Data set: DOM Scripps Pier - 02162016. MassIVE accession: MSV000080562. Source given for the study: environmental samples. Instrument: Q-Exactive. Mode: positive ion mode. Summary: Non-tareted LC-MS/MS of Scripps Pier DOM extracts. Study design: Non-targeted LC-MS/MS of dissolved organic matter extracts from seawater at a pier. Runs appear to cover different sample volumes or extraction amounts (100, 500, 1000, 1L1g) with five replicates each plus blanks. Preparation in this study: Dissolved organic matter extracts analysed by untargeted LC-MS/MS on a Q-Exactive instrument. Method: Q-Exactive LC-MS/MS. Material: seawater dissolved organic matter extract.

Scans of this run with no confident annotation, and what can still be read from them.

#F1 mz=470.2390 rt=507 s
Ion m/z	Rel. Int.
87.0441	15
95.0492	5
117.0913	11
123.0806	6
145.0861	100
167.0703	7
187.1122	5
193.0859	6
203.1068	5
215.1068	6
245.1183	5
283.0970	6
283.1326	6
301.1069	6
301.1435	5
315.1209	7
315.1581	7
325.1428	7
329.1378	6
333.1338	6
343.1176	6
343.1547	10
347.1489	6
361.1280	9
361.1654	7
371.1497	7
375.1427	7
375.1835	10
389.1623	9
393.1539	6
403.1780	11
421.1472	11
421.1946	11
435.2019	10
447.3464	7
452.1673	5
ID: By mass alone: 145.0861 C7H13O3+, 123.0806 C8H11O+, 117.0913 C6H13O2+, 95.0492 C6H7O+, 87.0441 C4H7O2+.

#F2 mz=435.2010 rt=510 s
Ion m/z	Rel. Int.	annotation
93.0701	58	C7H9+
95.0858	87	C7H11+
105.0700	89	C8H9+
107.0856	92	C8H11+
109.0648	65	C7H9O+
119.0856	84	C9H11+
121.1010	81	C9H13+
133.1013	64	C10H13+
135.0804	65	C9H11O+
145.1013	63	C11H13+
151.0757	58	C9H11O2+
157.1012	58	C12H13+
159.0811	60	C11H11O+
161.0965	88	C11H13O+
171.1169	66	C13H15+
173.0957	81	C12H13O+
177.0910	60	C11H13O2+
187.1118	61	C13H15O+
203.1067	63	C13H15O2+
227.1070	58	C15H15O2+
237.1273	58	C17H17O+
253.1226	62	C17H17O2+
255.1383	79	C17H19O2+
269.1187	77
269.1519	76
283.1319	72
297.1475	89
307.1321	60	C20H19O3+
315.1584	58	C19H23O4+
329.1381	69	C19H21O5+
339.1584	79	C21H23O4+ (loss of C2H8O4)
343.1541	82	C20H23O5+ (loss of C3H8O3)
357.1693	72	C21H25O5+ (loss of C2H6O3)
375.1803	63	C21H27O6+ (loss of C2H4O2)
385.1633	88
403.1780	100
ID: Tentative composition C23H31O8+.

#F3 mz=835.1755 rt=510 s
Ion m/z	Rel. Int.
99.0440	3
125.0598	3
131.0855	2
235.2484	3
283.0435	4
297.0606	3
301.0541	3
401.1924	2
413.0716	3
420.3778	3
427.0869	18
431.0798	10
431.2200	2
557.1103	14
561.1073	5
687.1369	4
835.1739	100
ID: By mass alone: 131.0855 C10H11+, 125.0598 C7H9O2+, 99.0440 C5H7O2+.

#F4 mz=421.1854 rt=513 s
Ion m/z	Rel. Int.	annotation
81.0702	20	C6H9+
93.0700	17	C7H9+
95.0493	21	C6H7O+
95.0855	19	C7H11+
107.0855	24	C8H11+
109.0649	22	C7H9O+
119.0855	23	C9H11+
121.0650	18	C8H9O+
123.0805	19	C8H11O+
125.0597	18	C7H9O2+
133.1016	20	C10H13+
157.1014	21	C12H13+
173.0967	23	C12H13O+
177.0912	17	C11H13O2+
195.1171	17	C15H15+
199.1124	19	C14H15O+
205.1224	17	C13H17O2+
213.0917	17	C14H13O2+
223.1131	19
237.1275	18	C17H17O+
241.1231	22	C16H17O2+
255.1394	22
269.1179	18	C17H17O3+
283.1322	26	C18H19O3+
297.1848	17	C20H25O2+
311.1265	18
311.1647	18	C20H23O3+
315.1579	17
325.1798	18	C21H25O3+ (loss of CH4O5)
329.1384	18	C19H21O5+ (loss of C3H8O3)
329.1746	17	C20H25O4+ (loss of C2H4O4)
343.1545	28	C20H23O5+ (loss of C2H6O3)
371.1478	17
389.1568	27
403.1681	21
421.1842	100	precursor
ID: Tentative composition C22H29O8+.

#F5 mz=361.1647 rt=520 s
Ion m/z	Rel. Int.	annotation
107.0856	15	C8H11+
119.0855	17	C9H11+
133.1013	18	C10H13+
143.0856	14	C11H11+
145.1014	16	C11H13+
157.1013	14	C12H13+
159.1169	14	C12H15+
171.1172	17	C13H15+
173.0961	15	C12H13O+
187.1112	15	C13H15O+
195.1175	16	C15H15+
197.1323	14	C15H17+
199.1114	14	C14H15O+
213.1272	20	C15H17O+
223.1133	14
227.1068	18	C15H15O2+
241.1231	24	C16H17O2+
255.1384	22	C17H19O2+
269.1174	23	C17H17O3+ (loss of C3H8O3)
269.1546	19	C18H21O2+ (loss of C2H4O4)
283.1328	30	C18H19O3+ (loss of C2H6O3)
283.1690	21	C19H23O2+ (loss of CH2O4)
287.1270	15
297.1478	16	C19H21O3+ (loss of CH2O2 + H2O)
297.1840	19
301.1428	27	C18H21O4+ (loss of C2H4O2)
301.1796	21
311.1270	15	C19H19O4+ (loss of CH6O2)
311.1642	18
315.1581	16
315.1951	19
329.1383	30	C19H21O5+ (loss of CH4O)
329.1751	24
343.1534	22	C20H23O5+ (loss of H2O)
343.1909	33
361.1631	100	precursor
ID: The ion is C20H25O6+.

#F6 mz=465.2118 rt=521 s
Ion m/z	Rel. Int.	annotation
79.0544	68	C6H7+
81.0702	65	C6H9+
93.0699	74	C7H9+
95.0492	72	C6H7O+
95.0856	78	C7H11+
107.0855	84	C8H11+
109.0650	99	C7H9O+
109.1013	79	C8H13+
119.0857	100	C9H11+
121.0647	70	C8H9O+
121.1012	76	C9H13+
123.0804	95	C8H11O+
133.1012	94	C10H13+
135.0806	72	C9H11O+
145.1013	75	C11H13+
149.0961	69	C10H13O+
157.1014	72	C12H13+
159.0811	75	C11H11O+
159.1167	67	C12H15+
161.0961	65	C11H13O+
171.1170	77	C13H15+
173.0960	80	C12H13O+
175.0755	85	C11H11O2+
177.0905	65	C11H13O2+
187.0756	66	C12H11O2+
187.1123	65	C13H15O+
199.1120	71	C14H15O+
253.1228	81	C17H17O2+
271.1323	67	C17H19O3+
295.1322	100
309.1473	92
313.1428	75	C19H21O4+
327.1596	88	C20H23O4+
355.1543	79	C21H23O5+
433.1878	95
447.2386	69
ID: Tentative composition C24H33O9+.
Possible structures for C24H32O9 [M+H]+ (probability): Renillafoulin A, CC(=O)OC1CCC(C)=CC2OC(=O)C(C)C2(O)C(OC(C)=O)C2C(C)(O)C(=O)C=CC12C 0.17 | none of these 0.83

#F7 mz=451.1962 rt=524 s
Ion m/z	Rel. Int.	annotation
81.0702	15	C6H9+
83.0495	16	C5H7O+
93.0700	18	C7H9+
95.0493	17	C6H7O+
95.0856	22	C7H11+
107.0858	23	C8H11+
109.0648	15	C7H9O+
109.1012	15	C8H13+
119.0858	17	C9H11+
121.1012	17	C9H13+
123.0806	15	C8H11O+
131.0860	16	C10H11+
133.1013	21	C10H13+
139.0756	16	C8H11O2+
145.1014	17	C11H13+
149.0963	16	C10H13O+
157.1012	17	C12H13+
163.1117	16	C11H15O+
165.0911	19	C10H13O2+
167.0704	14	C9H11O3+
171.1171	16	C13H15+
189.0914	19	C12H13O2+
201.0911	17	C13H13O2+
203.1064	14	C13H15O2+
253.1217	18	C17H17O2+
271.1331	15	C17H19O3+
285.1481	14	C18H21O3+
313.1430	18	C19H21O4+
317.1388	18	C18H21O5+
341.1386	17	C20H21O5+
359.1492	19	C20H23O6+ (loss of C3H8O3)
373.1643	16	C21H25O6+ (loss of C2H6O3)
401.1983	16
419.1654	22
447.3482	19
451.1983	100	precursor
ID: Tentative composition C23H31O9+.

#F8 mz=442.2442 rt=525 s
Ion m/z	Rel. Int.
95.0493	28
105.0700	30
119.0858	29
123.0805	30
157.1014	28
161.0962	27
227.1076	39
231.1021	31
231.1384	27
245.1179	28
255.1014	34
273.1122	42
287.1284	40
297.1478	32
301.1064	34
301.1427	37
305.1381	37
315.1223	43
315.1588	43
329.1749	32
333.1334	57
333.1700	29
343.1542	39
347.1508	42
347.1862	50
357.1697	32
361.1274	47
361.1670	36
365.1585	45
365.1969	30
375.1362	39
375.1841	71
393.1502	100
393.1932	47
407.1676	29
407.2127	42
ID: By mass alone: 157.1014 C12H13+, 123.0805 C8H11O+, 119.0858 C9H11+, 105.0700 C8H9+, 95.0493 C6H7O+.

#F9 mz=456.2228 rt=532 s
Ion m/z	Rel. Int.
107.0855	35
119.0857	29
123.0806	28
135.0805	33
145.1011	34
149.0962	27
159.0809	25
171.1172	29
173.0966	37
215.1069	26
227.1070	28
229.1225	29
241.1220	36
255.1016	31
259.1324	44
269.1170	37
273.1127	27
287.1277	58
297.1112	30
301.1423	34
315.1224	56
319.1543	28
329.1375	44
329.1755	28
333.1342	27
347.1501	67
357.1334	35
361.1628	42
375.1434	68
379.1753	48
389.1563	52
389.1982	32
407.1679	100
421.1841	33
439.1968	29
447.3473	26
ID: Mass differences fit NH3 to 439.1968. By mass alone: 171.1172 C13H15+, 149.0962 C10H13O+, 145.1011 C11H13+, 135.0805 C9H11O+, 123.0806 C8H11O+, 119.0857 C9H11+, 107.0855 C8H11+.

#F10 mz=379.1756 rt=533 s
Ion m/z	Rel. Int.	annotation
95.0857	13	C7H11+
107.0856	13	C8H11+
119.0856	12	C9H11+
133.1013	15	C10H13+
145.1013	13	C11H13+
157.1016	19	C12H13+
159.1167	13	C12H15+
161.0968	14	C11H13O+
171.1168	16	C13H15+
173.0961	11	C12H13O+
199.1117	17	C14H15O+
203.1068	15	C13H15O2+
213.1275	14	C15H17O+
217.1210	12
227.1070	18	C15H15O2+
231.1385	12	C15H19O2+
241.1231	22	C16H17O2+
245.1168	12	C15H17O3+
255.1379	17	C17H19O2+
259.1331	18	C16H19O3+
269.1167	19	C17H17O3+
269.1521	12
276.1901	100
283.1689	18	C19H23O2+ (loss of CH4O5)
287.1279	19	C17H19O4+ (loss of C3H8O3)
287.1637	12	C18H23O3+ (loss of C2H4O4)
301.1428	24	C18H21O4+ (loss of C2H6O3)
301.1792	18	C19H25O3+ (loss of CH2O4)
305.1380	13	C17H21O5+ (loss of C3H6O2)
315.1591	12	C19H23O4+ (loss of CH2O2 + H2O)
319.1541	23	C18H23O5+ (loss of C2H4O2)
329.1739	17
347.1493	22	C19H23O6+ (loss of CH4O)
347.1848	14
361.2025	17
379.1740	52	precursor
ID: Tentative composition C20H27O7+.

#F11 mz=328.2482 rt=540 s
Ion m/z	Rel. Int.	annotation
81.0700	5	C6H9+
95.0857	7	C7H11+
99.0807	6	C6H11O+
123.0807	6	C8H11O+
140.1072	29	C8H14NO+
141.0909	6	C8H13O2+
155.1067	12	C9H15O2+
158.1178	100	C8H16NO2+
176.1284	44	C8H18NO3+
177.0912	4	C11H13O2+
186.1494	5	C10H20NO2+
191.1062	6
219.1020	9
247.0959	5
251.1275	6
279.1225	9
310.2372	13	C18H32NO3+ (loss of H2O)
328.2486	43	precursor
ID: [M+H]+ of C18H33NO4; probably CC(C)CC1NC(=O)CCCCCCCC(C)OC(=O)CC1O or a near isomer.

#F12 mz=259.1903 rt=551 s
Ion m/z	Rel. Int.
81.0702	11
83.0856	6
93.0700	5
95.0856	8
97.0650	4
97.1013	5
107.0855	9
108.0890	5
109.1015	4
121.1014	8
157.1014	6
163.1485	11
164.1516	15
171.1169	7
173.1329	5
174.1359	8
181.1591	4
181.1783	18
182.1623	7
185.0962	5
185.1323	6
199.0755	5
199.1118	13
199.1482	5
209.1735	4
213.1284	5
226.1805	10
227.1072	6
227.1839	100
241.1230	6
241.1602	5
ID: Tentative composition C14H27O4+. Some main peaks are unassigned, so the spectrum may be mixed.

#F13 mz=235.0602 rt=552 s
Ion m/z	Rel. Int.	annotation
147.0443	6	C9H7O2+ (loss of C3H4O3)
175.0755	4
175.1118	6
189.1275	7
203.0341	100	C11H7O4+ (loss of CH4O)
203.1064	5
235.0603	21	precursor
ID: Ion C12H11O5+, likely [M+H]+ of C12H10O5; structure open.

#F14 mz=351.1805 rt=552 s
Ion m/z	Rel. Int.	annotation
95.0856	38	C7H11+
107.0856	52	C8H11+
121.1013	40	C9H13+
135.0807	36	C9H11O+
145.1016	48	C11H13+
149.0960	35	C10H13O+
157.1014	48	C12H13+
159.1174	41	C12H15+
161.0963	36	C11H13O+
167.1069	64	C10H15O2+
171.1170	50	C13H15+
173.0963	35	C12H13O+
185.0962	37	C13H13O+
185.1328	46	C14H17+
187.1121	35	C13H15O+
199.1128	47	C14H15O+
203.1072	49	C13H15O2+
213.1276	59	C15H17O+
217.1232	42	C14H17O2+
231.1023	55	C14H15O3+
231.1382	62	C15H19O2+
235.1325	59	C14H19O3+
241.1228	50	C16H17O2+
245.1545	48	C16H21O2+
259.0966	36
259.1331	68	C16H19O3+ (loss of C3H8O3)
273.1482	77	C17H21O3+ (loss of C2H6O3)
287.1985	59
291.1226	41	C16H19O5+ (loss of C3H8O)
291.1585	60	C17H23O4+ (loss of C2H4O2)
301.1432	53	C18H21O4+ (loss of CH6O2)
319.1533	80	C18H23O5+ (loss of CH4O)
319.2368	74
333.1691	53	C19H25O5+ (loss of H2O)
333.2062	51
351.1787	100	precursor
ID: Ion C19H27O6+, likely [M+H]+ of C19H26O6; structure open.

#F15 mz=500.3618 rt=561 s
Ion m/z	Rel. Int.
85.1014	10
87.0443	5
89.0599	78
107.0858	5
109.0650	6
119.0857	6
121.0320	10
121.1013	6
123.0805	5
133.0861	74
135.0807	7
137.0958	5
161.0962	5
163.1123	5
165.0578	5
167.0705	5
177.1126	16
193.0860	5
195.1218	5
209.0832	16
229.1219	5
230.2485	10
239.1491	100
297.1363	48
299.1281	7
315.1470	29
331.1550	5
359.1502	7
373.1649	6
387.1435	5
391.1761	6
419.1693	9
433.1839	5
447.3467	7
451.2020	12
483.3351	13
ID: Mass differences fit NH3 to 483.3351. By mass alone: 167.0705 C9H11O3+, 163.1123 C11H15O+, 135.0807 C9H11O+, 133.0861 C6H13O3+, 123.0805 C8H11O+, 121.1013 C9H13+, 119.0857 C9H11+, 109.0650 C7H9O+, 89.0599 C4H9O2+, 87.0443 C4H7O2+, 85.1014 C6H13+. Often a marker: 133.0861 (polyethylene glycol unit), 89.0599 (polyethylene glycol unit); isomers are possible.

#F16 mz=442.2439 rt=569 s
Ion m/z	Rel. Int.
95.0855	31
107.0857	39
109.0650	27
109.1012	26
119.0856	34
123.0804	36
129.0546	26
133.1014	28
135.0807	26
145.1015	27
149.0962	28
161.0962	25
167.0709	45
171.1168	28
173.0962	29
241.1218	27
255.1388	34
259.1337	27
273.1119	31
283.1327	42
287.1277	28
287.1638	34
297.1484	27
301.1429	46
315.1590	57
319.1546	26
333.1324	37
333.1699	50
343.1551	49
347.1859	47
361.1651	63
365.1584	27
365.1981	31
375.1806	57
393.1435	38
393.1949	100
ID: By mass alone: 171.1168 C13H15+, 167.0709 C9H11O3+, 149.0962 C10H13O+, 145.1015 C11H13+, 135.0807 C9H11O+, 133.1014 C10H13+, 129.0546 C6H9O3+, 123.0804 C8H11O+, 119.0856 C9H11+, 109.1012 C8H13+, 109.0650 C7H9O+, 107.0857 C8H11+, 95.0855 C7H11+.
